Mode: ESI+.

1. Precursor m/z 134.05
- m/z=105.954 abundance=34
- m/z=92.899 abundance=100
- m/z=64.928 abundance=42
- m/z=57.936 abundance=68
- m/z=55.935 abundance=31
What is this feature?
Likely inorganic or metal-containing ion. Estimated probability 0.80. Observed at 649 s.

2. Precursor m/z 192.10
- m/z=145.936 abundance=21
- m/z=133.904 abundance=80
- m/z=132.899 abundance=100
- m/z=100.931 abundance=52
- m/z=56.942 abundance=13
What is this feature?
Likely inorganic or metal-containing ion. A better scan would help confirm this. Estimated probability 0.78. Observed at 650 s.

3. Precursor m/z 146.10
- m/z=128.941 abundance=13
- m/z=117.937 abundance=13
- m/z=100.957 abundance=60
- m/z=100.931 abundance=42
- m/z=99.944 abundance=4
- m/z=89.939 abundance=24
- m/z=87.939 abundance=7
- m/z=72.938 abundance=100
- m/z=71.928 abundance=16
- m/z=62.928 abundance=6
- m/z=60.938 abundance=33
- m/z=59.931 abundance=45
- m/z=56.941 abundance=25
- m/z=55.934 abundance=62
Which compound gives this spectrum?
Likely inorganic or metal-containing ion. Estimated probability 0.80. Observed at 650 s.

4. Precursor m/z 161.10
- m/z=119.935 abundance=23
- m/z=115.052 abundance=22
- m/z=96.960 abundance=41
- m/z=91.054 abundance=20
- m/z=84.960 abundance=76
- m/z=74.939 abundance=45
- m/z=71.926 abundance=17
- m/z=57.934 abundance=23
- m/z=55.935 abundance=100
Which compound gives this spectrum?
Likely inorganic or metal-containing ion. A better scan would help confirm this. Estimated probability 0.78. Observed at 650 s.

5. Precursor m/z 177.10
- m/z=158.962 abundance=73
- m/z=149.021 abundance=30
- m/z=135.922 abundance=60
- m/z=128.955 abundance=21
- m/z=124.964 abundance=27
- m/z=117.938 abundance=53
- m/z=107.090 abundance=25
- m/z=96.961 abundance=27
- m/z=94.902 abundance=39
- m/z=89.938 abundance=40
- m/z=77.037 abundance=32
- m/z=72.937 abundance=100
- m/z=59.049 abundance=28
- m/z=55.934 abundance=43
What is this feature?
Likely inorganic or metal-containing ion. Estimated probability 0.80. Observed at 650 s.

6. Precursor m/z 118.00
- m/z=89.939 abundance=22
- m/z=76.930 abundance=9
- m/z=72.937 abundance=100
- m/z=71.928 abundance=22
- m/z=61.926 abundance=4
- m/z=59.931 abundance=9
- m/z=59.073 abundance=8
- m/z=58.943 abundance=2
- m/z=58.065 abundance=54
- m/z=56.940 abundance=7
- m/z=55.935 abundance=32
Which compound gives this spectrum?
Likely inorganic or metal-containing ion. Estimated probability 0.80. Observed at 650 s.

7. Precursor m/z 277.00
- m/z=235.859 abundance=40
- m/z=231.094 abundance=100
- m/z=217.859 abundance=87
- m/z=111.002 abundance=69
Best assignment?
Likely inorganic or metal-containing ion. A better scan would help confirm this. Estimated probability 0.78. Observed at 650 s.

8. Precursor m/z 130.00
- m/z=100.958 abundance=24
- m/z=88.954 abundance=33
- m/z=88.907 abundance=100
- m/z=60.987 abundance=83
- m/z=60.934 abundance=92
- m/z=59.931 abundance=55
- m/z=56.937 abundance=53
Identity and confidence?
Likely inorganic or metal-containing ion. A better scan would help confirm this. Estimated probability 0.78. Observed at 650 s.

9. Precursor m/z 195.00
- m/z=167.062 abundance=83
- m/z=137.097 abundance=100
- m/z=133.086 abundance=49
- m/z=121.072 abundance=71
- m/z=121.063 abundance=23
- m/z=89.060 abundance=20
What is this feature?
Not annotated. Observed at 651 s.

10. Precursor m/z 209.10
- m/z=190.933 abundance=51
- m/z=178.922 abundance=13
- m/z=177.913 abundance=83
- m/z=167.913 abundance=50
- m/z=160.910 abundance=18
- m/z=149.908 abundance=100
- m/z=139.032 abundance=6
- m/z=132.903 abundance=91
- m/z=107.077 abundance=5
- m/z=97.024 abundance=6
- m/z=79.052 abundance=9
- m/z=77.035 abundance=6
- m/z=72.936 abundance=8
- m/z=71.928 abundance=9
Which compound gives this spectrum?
Likely inorganic or metal-containing ion. Estimated probability 0.80. Observed at 651 s.

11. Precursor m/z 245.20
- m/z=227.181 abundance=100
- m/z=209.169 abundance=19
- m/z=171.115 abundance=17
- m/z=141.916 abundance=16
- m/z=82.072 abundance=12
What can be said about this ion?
Likely inorganic or metal-containing ion. A better scan would help confirm this. Estimated probability 0.78. Observed at 651 s.

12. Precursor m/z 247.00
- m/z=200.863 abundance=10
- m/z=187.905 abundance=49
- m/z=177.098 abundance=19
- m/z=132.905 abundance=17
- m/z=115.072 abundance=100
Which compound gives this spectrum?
Likely inorganic or metal-containing ion. A better scan would help confirm this. Estimated probability 0.78. Observed at 651 s.

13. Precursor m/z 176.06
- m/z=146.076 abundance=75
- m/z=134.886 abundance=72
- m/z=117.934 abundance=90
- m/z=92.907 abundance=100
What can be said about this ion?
Likely inorganic or metal-containing ion. A better scan would help confirm this. Estimated probability 0.78. Observed at 651 s.

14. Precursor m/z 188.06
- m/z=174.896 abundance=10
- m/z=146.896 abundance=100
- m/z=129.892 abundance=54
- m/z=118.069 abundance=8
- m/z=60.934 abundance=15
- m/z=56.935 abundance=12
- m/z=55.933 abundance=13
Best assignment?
Likely inorganic or metal-containing ion. Estimated probability 0.80. Observed at 651 s.

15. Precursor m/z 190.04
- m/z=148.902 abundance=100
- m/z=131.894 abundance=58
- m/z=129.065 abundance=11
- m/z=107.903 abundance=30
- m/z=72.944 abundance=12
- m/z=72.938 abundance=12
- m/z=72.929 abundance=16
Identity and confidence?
Likely inorganic or metal-containing ion. Estimated probability 0.80. Observed at 652 s.

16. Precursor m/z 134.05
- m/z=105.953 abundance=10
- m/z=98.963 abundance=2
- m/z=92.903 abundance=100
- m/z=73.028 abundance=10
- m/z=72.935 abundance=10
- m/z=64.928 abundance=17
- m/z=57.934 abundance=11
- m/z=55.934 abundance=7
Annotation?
Likely inorganic or metal-containing ion. Estimated probability 0.80. Observed at 652 s.

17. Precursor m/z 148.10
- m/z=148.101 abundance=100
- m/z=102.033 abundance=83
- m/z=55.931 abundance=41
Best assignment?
Likely inorganic or metal-containing ion. A better scan would help confirm this. Estimated probability 0.78. Observed at 652 s.

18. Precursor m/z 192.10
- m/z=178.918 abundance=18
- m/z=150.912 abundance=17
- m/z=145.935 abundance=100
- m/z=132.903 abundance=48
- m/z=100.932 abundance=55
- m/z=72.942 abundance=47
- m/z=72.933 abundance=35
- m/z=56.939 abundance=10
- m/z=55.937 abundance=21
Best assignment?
Likely inorganic or metal-containing ion. Estimated probability 0.80. Observed at 652 s.

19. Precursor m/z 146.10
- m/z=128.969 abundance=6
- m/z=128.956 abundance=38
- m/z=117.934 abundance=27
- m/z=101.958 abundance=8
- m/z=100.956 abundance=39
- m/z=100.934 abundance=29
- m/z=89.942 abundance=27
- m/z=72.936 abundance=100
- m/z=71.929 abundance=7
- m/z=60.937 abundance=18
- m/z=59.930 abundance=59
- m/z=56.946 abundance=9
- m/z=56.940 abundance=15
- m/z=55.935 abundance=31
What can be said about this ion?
Likely inorganic or metal-containing ion. Estimated probability 0.80. Observed at 652 s.

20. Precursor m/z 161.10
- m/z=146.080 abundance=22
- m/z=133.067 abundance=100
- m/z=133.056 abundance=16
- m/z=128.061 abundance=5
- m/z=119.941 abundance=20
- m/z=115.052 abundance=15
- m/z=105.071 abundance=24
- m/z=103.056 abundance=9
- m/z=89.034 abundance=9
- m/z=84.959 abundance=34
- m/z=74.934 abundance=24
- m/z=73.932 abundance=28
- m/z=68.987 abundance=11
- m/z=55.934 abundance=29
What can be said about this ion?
Likely inorganic or metal-containing ion. A better scan would help confirm this. Estimated probability 0.78. Observed at 652 s.

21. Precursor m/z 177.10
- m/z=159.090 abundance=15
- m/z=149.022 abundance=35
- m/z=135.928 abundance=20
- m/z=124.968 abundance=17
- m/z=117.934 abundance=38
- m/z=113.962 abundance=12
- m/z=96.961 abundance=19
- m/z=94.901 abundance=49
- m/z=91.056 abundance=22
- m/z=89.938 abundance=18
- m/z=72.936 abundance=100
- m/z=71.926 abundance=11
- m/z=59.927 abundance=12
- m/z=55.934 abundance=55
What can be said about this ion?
Likely inorganic or metal-containing ion. A better scan would help confirm this. Estimated probability 0.78. Observed at 652 s.

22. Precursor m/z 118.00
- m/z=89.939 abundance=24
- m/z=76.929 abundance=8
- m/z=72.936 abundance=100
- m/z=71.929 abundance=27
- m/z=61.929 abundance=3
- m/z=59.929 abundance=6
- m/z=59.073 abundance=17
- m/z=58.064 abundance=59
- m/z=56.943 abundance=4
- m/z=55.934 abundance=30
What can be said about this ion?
Likely inorganic or metal-containing ion. Estimated probability 0.80. Observed at 653 s.

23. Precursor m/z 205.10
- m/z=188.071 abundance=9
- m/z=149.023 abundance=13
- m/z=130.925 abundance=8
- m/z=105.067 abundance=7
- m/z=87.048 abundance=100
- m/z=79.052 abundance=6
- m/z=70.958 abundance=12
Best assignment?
Likely inorganic or metal-containing ion. A better scan would help confirm this. Estimated probability 0.78. The spectrum may be mixed. Observed at 653 s.

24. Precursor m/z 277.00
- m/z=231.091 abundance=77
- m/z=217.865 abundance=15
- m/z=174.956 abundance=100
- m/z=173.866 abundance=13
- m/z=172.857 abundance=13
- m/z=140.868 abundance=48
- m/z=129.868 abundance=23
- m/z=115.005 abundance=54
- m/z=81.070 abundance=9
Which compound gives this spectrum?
Likely inorganic or metal-containing ion. A better scan would help confirm this. Estimated probability 0.78. Observed at 653 s.

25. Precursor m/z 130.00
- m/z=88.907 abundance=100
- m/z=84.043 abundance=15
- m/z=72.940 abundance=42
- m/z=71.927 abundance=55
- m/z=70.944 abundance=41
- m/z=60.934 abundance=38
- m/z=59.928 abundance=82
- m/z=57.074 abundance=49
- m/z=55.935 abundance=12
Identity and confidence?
Likely inorganic or metal-containing ion. Estimated probability 0.80. Observed at 653 s.

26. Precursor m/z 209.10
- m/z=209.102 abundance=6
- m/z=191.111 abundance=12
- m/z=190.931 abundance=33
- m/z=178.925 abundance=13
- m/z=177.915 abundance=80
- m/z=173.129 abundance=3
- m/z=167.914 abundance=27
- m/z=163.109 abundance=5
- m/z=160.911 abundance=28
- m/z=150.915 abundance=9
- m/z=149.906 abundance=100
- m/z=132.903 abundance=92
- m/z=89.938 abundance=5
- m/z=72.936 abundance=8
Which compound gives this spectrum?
Likely inorganic or metal-containing ion. Estimated probability 0.80. Observed at 653 s.

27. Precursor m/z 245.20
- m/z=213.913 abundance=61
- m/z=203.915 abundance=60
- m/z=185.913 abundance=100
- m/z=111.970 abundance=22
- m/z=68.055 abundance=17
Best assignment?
Likely inorganic or metal-containing ion. A better scan would help confirm this. Estimated probability 0.78. Observed at 653 s.

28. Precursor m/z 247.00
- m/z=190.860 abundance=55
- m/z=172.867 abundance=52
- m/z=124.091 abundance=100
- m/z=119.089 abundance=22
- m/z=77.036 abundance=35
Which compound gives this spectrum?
Likely inorganic or metal-containing ion. A better scan would help confirm this. Estimated probability 0.78. Observed at 653 s.

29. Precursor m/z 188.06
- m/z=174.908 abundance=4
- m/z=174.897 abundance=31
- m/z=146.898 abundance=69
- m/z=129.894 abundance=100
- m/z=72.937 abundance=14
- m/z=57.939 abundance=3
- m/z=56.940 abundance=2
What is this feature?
Likely inorganic or metal-containing ion. Estimated probability 0.80. Observed at 654 s.

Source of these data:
Sample origin: Mus musculus
Mass spectrometer: ABI Sciex 5600 TripleTOF
Treatment: untreated control
Material: serum
Genotype: wild type
Run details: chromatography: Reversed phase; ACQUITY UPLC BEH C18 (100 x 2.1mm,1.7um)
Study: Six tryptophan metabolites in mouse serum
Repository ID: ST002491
